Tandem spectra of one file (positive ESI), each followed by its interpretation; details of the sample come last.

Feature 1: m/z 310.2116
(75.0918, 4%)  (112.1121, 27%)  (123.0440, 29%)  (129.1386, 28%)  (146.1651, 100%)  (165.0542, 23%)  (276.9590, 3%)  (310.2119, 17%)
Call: Small ions: 146.1651 C7H20N3+, 129.1386 C7H17N2+, 123.0440 C7H7O2+, 112.1121 C7H14N+. Candidate ion formulas, none certain: C16H28N3O3+, score 0.37. Elutes at 49 s.

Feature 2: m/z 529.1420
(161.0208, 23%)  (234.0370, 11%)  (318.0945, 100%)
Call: Candidate ion formulas, none certain: C23H26N2NaO11+, score 0.09. Elutes at 51 s.

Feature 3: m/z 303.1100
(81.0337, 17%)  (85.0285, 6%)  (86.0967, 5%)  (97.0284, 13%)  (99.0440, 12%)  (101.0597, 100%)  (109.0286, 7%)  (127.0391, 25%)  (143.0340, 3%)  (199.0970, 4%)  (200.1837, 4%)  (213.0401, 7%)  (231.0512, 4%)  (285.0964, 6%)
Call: Candidate ion formulas, none certain: C14H15N4O4+, score 0.54. The first would be C14H14N4O4 as [M+H]+. If C14H15N4O4+: assigned ions: 127.0391 C6H7O3+, 109.0286 C6H5O2+, 101.0597 C5H9O2+, 99.0440 C5H7O2+, 97.0284 C5H5O2+, 85.0285 C4H5O2+, 81.0337 C5H5O+. Elutes at 53 s.

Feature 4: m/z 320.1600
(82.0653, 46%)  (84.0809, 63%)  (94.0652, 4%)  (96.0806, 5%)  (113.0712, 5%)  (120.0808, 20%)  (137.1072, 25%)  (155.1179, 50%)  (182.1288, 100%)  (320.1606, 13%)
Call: Candidate ion formulas, none certain: C16H22N3O4+, score 0.74. The first would be C16H21N3O4 as [M+H]+. If C16H22N3O4+: peaks explained: 182.1288 C9H16N3O+, 155.1179 C8H15N2O+, 137.1072 C8H13N2+, 120.0808 C8H10N+, 113.0712 C5H9N2O+, 96.0806 C6H10N+, 94.0652 C6H8N+, 84.0809 C5H10N+, 82.0653 C5H8N+. Elutes at 62 s.

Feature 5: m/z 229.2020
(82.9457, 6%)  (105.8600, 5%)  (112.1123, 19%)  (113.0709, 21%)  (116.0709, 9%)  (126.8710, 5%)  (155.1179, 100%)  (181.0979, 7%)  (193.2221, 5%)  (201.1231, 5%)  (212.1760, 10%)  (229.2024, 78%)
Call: Ion C11H25N4O+, likely [M+H]+ of C11H24N4O; structure open. Elutes at 85 s.
Fragment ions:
- 112.1123 C7H14N+ (C4H11N3O lost)
- 113.0709 C5H9N2O+ (C6H16N2 lost)
- 155.1179 C8H15N2O+ (C3H10N2 lost)
- 212.1760 C11H22N3O+ (NH3 lost)
- 229.2024 C11H25N4O+ precursor
Possible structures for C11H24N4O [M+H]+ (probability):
- NCCCNCCCCN1CCCNC1=O (in silico): 0.15
- N-(3-aminopropyl)-N'-(3-isocyanatopropyl)butane-1,4-diamine, NCCCNCCCCNCCCN=C=O: 0.03
- something else: 0.82

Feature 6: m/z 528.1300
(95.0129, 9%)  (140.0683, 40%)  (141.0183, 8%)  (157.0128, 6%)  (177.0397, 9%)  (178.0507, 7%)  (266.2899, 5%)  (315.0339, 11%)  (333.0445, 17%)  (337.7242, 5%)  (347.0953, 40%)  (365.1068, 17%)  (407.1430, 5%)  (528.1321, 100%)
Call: Ion C20H27NNaO14+, likely [M+Na]+ of C20H27NO14; structure open. This scan alone may not settle the call. Elutes at 94 s.
Fragment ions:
- 95.0129 C5H3O2+
- 140.0683 C5H11NNaO2+
- 141.0183 C6H5O4+
- 157.0128 C6H5O5+
- 177.0397 C6H9O6+
- 178.0507 C9H8NO3+
- 347.0953 C12H20NaO10+ (C8H7NO4 lost)
- 407.1430 C16H25NO11+•
- 528.1321 C20H27NNaO14+ precursor
Possible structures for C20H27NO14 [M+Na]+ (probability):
- DIBOA + O-Hex-Hex, O=C1C(OC2OC(CO)C(OC3OC(CO)C(O)C(O)C3O)C(O)C2O)Oc2ccccc2N1O: 0.16
- O=C1C(OC2OC(COC3OC(CO)C(O)C(O)C3O)C(O)C(O)C2O)Oc2ccccc2N1O (in silico): 0.10
- something else: 0.74

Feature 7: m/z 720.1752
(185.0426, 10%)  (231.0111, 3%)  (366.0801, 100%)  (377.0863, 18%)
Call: Candidate ion formulas, none certain: C30H35NNaO18+, score 0.57. The first would be C30H35NO18 as [M+Na]+. If C30H35NNaO18+: fragments: 377.0863 C18H17O9+, 366.0801 C14H17NNaO9+, 185.0426 C6H10NaO5+. Elutes at 105 s.

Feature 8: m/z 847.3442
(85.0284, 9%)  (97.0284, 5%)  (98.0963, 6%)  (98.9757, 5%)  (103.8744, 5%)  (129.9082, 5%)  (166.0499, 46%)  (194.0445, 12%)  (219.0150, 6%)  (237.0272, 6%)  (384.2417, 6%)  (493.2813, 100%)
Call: Small ions: 98.0963 C6H12N+, 97.0284 C5H5O2+, 85.0284 C4H5O2+. Elutes at 117 s.

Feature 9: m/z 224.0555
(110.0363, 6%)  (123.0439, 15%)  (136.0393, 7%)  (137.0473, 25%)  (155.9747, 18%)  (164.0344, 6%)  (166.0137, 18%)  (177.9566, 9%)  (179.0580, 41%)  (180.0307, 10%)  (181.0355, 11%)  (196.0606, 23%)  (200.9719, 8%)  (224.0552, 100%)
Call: Best ion formula, uncertain: C10H10NO5+. Elutes at 139 s.
Fragment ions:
- 110.0363 C6H6O2+•
- 123.0439 C7H7O2+ (C3H3NO3 lost)
- 136.0393 C7H6NO2+ (C3H4O3 lost)
- 137.0473 C7H7NO2+•
- 164.0344 C8H6NO3+ (C2H4O2 lost)
- 166.0137 C7H4NO4+ (C3H6O lost)
- 179.0580 C9H9NO3+•
- 196.0606 C9H10NO4+ (CO lost)
- 224.0552 C10H10NO5+ precursor
Possible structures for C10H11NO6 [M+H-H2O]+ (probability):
- COc1cc(CC(=O)O)c([N+](=O)[O-])cc1OC: 0.09
- 2,4-Dihydroxy-7,8-dimethoxy-2H-1,4-benzoxazin-3(4H)-one, COc1ccc2c(c1OC)OC(O)C(=O)N2O: 0.09
- something else: 0.82

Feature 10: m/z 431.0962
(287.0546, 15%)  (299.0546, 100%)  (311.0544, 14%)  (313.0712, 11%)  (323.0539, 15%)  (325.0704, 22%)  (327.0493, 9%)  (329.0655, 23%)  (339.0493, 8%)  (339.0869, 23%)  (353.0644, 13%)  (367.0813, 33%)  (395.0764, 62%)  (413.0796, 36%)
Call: Ion C21H19O10+, likely [M+H]+ of C21H18O10; structure open. Class: Flavonoids. Elutes at 175 s.
Fragment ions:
- 287.0546 C15H11O6+ (C6H8O4 lost)
- 299.0546 C16H11O6+ (C5H8O4 lost)
- 311.0544 C17H11O6+ (C4H8O4 lost)
- 313.0712 C17H13O6+ (C4H6O4 lost)
- 323.0539 C18H11O6+ (C3H8O4 lost)
- 325.0704 C18H13O6+ (C3H6O4 lost)
- 327.0493 C17H11O7+ (C4H8O3 lost)
- 329.0655 C17H13O7+ (C4H6O3 lost)
- 339.0493 C18H11O7+ (C3H8O3 lost)
- 339.0869 C19H15O6+ (C2H4O4 lost)
- 353.0644 C19H13O7+ (C2H6O3 lost)
- 367.0813 C20H15O7+ (CH2O2 + H2O lost)
- 395.0764 C21H15O8+ (2 H2O lost)
Possible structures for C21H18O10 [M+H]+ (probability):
- Derhamnosylmaysin, CC1OC(c2c(O)cc3oc(-c4ccc(O)c(O)c4)cc(=O)c3c2O)C(O)C(O)C1=O: 0.12
- something else: 0.88

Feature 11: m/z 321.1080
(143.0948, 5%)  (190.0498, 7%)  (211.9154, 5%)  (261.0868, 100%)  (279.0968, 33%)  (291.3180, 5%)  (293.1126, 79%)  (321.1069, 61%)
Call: Ion C15H17N2O6+, likely [M+H]+ of C15H16N2O6; structure open. Elutes at 204 s.
Fragment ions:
- 190.0498 C10H8NO3+ (C5H9NO3 lost)
- 261.0868 C13H13N2O4+ (C2H4O2 lost)
- 279.0968 C13H15N2O5+ (C2H2O lost)
- 293.1126 C14H17N2O5+ (CO lost)
- 321.1069 C15H17N2O6+ precursor

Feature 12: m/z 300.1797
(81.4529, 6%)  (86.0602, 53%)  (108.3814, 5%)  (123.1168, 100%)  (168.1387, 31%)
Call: Best ion formula, uncertain: C15H26NO5+. This scan alone may not settle the call. Elutes at 218 s.
Fragment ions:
- 86.0602 C4H8NO+
- 123.1168 C9H15+ (C6H11NO5 lost)
- 168.1387 C10H18NO+ (C5H8O4 lost)

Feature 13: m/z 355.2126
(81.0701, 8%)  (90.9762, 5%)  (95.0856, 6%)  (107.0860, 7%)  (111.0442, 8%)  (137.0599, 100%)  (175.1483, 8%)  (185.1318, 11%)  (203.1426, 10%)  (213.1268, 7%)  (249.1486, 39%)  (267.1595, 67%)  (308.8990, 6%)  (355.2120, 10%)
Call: Small ions: 111.0442 C6H7O2+, 107.0860 C8H11+, 95.0856 C7H11+, 81.0701 C6H9+. Candidate ion formulas, none certain: C19H31O6+, score 0.43. Elutes at 247 s.

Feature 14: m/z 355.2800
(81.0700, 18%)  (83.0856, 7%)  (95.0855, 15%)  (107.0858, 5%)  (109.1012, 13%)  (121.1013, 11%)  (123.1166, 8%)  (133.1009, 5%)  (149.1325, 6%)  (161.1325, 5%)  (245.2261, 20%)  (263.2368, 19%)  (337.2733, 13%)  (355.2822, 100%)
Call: Small ions: 149.1325 C11H17+, 133.1009 C10H13+, 123.1166 C9H15+, 121.1013 C9H13+, 109.1012 C8H13+, 107.0858 C8H11+, 95.0855 C7H11+, 83.0856 C6H11+, 81.0700 C6H9+. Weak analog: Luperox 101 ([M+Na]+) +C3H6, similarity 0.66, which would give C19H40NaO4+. Elutes at 332 s.

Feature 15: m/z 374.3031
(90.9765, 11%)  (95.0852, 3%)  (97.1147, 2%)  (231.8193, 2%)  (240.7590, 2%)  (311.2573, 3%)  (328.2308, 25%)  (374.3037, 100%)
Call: The ion is C22H41NNaO2+. Another ion of the same compound would help confirm this. Elutes at 335 s.

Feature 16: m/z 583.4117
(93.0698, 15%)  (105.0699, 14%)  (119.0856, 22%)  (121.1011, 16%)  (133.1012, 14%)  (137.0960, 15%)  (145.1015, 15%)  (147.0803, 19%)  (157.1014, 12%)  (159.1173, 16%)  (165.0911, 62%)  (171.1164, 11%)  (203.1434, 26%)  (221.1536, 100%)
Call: Ion C40H55O3+, likely [M+H]+ of C40H54O3; structure open. Class: Prenol lipids. This scan alone may not settle the call. Elutes at 347 s.
Fragment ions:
- 93.0698 C7H9+
- 105.0699 C8H9+
- 119.0856 C9H11+
- 121.1011 C9H13+
- 133.1012 C10H13+
- 137.0960 C9H13O+
- 145.1015 C11H13+
- 147.0803 C10H11O+
- 157.1014 C12H13+
- 159.1173 C12H15+
- 165.0911 C10H13O2+
- 171.1164 C13H15+
- 203.1434 C14H19O+
- 221.1536 C14H21O2+

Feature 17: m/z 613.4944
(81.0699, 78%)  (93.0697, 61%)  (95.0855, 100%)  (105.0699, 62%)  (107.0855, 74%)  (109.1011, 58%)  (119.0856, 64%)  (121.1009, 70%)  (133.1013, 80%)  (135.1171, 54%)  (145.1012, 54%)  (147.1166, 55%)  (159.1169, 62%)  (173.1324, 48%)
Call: Small ions: 173.1324 C13H17+, 159.1169 C12H15+, 147.1166 C11H15+, 145.1012 C11H13+, 135.1171 C10H15+, 133.1013 C10H13+, 121.1009 C9H13+, 119.0856 C9H11+, 109.1011 C8H13+, 107.0855 C8H11+, 105.0699 C8H9+, 95.0855 C7H11+, 93.0697 C7H9+, 81.0699 C6H9+. Elutes at 357 s.

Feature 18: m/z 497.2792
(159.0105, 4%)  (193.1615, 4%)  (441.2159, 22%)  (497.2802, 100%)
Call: [M+Na]+ of C28H43O4P; best candidate, uncertain: bis(2,4-ditert-butylphenyl) hydrogen phosphate, CC(C)(C)c1ccc(OP(=O)(O)Oc2ccc(C(C)(C)C)cc2C(C)(C)C)c(C(C)(C)C)c1. Class: Organic phosphoric acids and derivatives. Another ion of the same compound would help confirm this. Elutes at 361 s.
Fragment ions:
- 441.2159 C24H35NaO4P+ (C4H8 lost)
- 497.2802 C28H43NaO4P+ precursor

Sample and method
Organism or sample type: Zea mays
MS platform: Q-Exactive
Preparation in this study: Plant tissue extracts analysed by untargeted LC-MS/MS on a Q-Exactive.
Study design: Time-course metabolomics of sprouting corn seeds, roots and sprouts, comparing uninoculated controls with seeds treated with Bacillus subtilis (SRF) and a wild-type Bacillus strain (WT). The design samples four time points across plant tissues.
Treatment: uninoculated control
Time: time point T3
Material: sprout
Dataset: Corn Time Laps II
